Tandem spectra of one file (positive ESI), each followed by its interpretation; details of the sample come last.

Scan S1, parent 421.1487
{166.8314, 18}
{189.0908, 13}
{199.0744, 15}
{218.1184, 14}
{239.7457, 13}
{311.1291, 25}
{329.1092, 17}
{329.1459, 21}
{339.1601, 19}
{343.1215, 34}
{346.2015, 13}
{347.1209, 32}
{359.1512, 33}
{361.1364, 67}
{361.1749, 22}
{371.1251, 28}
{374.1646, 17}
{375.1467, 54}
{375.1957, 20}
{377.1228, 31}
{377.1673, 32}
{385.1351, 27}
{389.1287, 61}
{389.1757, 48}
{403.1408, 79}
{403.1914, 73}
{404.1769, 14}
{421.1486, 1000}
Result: Best ion formula, uncertain: C21H25O9+. This scan alone may not settle the call. It comes off at 247 s.

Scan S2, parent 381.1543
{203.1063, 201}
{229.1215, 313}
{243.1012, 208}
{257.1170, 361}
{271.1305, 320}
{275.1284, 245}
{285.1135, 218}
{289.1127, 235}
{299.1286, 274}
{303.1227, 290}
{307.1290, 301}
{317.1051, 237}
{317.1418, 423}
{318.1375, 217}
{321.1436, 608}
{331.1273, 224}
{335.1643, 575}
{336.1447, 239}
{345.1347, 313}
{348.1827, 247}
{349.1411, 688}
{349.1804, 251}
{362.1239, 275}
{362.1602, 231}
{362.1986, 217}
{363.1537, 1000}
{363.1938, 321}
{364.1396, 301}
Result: Best ion formula, uncertain: C19H25O8+. This scan alone may not settle the call. It comes off at 248 s.

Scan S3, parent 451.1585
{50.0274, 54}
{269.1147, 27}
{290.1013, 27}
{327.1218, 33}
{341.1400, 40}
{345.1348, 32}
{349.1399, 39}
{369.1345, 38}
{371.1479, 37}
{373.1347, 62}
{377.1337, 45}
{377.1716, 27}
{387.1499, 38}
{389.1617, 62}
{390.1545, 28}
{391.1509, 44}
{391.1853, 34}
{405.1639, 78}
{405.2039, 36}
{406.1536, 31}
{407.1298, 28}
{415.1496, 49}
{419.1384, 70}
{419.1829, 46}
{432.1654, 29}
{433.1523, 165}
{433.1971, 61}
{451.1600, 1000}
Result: Best ion formula, uncertain: C22H27O10+. This scan alone may not settle the call. It comes off at 249 s.

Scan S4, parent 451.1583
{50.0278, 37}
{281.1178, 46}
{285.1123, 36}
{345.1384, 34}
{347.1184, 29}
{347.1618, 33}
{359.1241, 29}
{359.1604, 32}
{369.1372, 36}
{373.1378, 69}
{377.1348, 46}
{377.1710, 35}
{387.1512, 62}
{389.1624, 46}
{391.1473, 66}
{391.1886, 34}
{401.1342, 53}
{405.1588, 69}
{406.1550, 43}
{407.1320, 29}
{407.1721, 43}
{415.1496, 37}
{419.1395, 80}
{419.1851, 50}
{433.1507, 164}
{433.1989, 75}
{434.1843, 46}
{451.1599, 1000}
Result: Best ion formula, uncertain: C22H27O10+. This scan alone may not settle the call. It comes off at 251 s.

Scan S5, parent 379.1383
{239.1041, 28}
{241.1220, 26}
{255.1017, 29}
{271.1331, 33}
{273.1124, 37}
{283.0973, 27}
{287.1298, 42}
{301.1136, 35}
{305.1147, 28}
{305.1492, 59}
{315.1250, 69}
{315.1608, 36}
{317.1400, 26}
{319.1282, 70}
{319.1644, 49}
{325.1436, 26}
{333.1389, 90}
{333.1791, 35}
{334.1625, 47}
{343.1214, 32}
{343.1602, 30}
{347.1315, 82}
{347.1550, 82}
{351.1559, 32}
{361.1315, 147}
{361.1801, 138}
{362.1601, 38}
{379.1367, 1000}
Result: Ion formula C19H23O8+; adduct and structure open. This scan alone may not settle the call. It comes off at 253 s.

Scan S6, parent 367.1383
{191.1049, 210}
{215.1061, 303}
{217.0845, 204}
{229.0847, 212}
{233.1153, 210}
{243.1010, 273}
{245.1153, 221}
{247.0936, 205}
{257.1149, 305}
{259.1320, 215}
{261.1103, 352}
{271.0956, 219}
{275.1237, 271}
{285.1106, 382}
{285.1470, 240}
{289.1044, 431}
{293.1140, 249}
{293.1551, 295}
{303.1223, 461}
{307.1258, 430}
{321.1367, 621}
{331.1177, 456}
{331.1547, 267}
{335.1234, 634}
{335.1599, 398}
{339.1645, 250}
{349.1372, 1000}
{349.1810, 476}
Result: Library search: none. No confident formula. Mass differences fit CH2O2 + H2O to 303.1223, C6H8O6 to 191.1049. It comes off at 255 s.

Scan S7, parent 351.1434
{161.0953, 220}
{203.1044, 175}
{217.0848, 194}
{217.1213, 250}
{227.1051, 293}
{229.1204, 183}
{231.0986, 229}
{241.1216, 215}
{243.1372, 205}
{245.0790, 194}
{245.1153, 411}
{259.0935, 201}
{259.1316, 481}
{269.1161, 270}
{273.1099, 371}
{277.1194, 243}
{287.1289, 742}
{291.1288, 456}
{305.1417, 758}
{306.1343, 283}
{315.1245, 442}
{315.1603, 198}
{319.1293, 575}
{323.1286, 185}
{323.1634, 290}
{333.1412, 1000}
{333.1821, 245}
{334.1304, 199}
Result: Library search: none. No confident formula. It comes off at 257 s.

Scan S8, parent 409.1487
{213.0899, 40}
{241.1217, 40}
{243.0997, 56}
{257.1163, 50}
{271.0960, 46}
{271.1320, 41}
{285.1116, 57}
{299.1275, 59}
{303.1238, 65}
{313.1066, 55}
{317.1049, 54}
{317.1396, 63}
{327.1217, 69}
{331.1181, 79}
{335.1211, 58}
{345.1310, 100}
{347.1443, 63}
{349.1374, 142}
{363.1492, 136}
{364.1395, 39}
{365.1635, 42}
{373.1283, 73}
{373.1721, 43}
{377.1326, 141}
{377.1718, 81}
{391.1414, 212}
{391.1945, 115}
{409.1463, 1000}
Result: Best ion formula, uncertain: C20H25O9+. It comes off at 258 s.

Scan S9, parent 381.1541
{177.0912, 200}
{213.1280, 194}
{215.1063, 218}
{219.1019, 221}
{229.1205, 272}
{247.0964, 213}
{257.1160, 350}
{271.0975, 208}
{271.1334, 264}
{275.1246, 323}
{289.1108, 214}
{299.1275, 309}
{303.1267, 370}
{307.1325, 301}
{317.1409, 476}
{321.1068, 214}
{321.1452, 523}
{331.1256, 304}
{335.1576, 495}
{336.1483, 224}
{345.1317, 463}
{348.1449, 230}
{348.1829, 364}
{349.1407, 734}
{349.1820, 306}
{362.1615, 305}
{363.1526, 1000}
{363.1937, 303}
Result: Best ion formula, uncertain: C19H25O8+. It comes off at 258 s.

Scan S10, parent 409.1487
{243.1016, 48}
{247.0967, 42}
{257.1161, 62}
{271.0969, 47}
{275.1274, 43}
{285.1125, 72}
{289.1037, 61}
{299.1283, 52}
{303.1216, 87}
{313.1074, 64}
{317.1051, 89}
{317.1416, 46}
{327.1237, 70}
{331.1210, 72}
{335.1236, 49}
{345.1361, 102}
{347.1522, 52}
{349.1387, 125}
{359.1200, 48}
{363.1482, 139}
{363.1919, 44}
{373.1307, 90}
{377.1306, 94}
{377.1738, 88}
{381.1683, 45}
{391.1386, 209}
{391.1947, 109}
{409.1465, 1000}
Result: Best ion formula, uncertain: C20H25O9+. It comes off at 259 s.

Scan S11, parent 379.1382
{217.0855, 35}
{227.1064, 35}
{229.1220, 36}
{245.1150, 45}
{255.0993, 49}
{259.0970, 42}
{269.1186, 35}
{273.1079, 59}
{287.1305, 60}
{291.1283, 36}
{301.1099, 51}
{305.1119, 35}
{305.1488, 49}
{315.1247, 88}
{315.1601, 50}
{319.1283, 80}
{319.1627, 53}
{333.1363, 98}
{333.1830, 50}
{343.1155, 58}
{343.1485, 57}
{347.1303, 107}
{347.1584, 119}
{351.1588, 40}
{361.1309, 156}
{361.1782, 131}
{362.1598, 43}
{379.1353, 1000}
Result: Best ion formula, uncertain: C19H23O8+. It comes off at 261 s.

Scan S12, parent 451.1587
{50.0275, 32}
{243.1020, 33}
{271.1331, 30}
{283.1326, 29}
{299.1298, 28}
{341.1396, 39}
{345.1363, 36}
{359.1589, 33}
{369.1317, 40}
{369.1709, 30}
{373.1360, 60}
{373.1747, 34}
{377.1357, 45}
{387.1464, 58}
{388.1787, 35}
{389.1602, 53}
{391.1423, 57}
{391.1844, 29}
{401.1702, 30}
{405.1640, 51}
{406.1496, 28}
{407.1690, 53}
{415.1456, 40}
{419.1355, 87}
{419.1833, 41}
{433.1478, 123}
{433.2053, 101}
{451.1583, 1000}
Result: Ion formula C22H27O10+; adduct and structure open. This scan alone may not settle the call. It comes off at 262 s.

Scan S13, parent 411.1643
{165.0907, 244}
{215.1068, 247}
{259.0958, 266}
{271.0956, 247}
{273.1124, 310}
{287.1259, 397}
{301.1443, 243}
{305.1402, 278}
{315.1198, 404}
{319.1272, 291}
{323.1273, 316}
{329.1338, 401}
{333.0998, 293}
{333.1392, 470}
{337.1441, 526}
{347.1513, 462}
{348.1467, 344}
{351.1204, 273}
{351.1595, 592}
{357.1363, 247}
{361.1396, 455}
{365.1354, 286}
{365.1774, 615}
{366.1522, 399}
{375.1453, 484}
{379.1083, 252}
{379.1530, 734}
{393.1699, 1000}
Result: Best ion formula, uncertain: C20H27O9+. It comes off at 262 s.

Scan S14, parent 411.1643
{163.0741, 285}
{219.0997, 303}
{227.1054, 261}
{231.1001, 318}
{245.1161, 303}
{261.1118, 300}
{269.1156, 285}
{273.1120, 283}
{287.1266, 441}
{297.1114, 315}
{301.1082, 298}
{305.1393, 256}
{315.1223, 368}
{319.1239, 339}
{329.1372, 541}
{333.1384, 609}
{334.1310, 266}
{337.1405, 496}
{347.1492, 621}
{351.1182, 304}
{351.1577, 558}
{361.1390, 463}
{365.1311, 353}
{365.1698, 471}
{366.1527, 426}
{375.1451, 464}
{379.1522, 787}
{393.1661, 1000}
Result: Best ion formula, uncertain: C20H27O9+. It comes off at 263 s.

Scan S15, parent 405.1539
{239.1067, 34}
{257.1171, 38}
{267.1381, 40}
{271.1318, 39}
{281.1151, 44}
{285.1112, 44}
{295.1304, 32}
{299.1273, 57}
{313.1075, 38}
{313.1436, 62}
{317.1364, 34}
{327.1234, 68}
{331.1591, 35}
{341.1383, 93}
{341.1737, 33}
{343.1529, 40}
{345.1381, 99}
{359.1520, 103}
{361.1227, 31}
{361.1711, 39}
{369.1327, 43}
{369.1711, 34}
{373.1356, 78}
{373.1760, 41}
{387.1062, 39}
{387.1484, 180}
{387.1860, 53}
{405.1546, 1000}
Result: Best ion formula, uncertain: C21H25O8+. It comes off at 266 s.

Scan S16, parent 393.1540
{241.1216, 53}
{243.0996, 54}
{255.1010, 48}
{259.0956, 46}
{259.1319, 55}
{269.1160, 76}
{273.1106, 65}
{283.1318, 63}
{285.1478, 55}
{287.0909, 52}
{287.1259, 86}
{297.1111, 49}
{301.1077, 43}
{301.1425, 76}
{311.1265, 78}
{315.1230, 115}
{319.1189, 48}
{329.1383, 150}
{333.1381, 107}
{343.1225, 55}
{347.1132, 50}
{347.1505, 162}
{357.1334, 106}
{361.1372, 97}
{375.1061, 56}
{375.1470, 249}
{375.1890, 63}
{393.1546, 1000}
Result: Best ion formula, uncertain: C20H25O8+. It comes off at 269 s.

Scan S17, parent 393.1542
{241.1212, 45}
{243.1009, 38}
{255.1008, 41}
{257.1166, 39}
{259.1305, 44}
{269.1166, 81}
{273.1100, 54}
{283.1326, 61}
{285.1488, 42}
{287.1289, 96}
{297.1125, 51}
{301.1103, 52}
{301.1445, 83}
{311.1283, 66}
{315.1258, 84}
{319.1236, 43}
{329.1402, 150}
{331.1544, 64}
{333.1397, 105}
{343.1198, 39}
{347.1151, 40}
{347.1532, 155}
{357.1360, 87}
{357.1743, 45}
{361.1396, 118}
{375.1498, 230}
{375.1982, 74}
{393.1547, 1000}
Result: Best ion formula, uncertain: C20H25O8+. It comes off at 270 s.

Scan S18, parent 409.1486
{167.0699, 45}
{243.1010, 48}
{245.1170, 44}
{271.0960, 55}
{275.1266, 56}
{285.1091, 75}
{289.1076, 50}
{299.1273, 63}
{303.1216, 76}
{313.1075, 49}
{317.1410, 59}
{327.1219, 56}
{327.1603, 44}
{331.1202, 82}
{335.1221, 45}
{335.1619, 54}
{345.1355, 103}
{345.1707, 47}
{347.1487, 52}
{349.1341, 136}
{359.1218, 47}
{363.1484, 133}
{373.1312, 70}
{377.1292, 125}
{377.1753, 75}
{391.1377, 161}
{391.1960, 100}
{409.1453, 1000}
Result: Ion formula C20H25O9+; adduct and structure open. It comes off at 270 s.

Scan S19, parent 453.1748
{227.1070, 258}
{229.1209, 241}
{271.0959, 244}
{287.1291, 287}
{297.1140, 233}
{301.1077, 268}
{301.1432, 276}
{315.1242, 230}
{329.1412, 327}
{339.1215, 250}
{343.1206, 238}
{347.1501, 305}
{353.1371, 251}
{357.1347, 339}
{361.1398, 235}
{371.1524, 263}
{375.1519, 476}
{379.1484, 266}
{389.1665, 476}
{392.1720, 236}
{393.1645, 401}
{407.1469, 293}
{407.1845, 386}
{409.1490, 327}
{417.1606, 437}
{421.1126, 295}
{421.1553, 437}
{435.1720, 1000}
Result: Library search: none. No confident formula. It comes off at 271 s.

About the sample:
Source given for the study: environmental samples
Instrument: Q Exactive
Setting: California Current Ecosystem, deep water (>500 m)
Material: deep seawater dissolved organic matter
Study: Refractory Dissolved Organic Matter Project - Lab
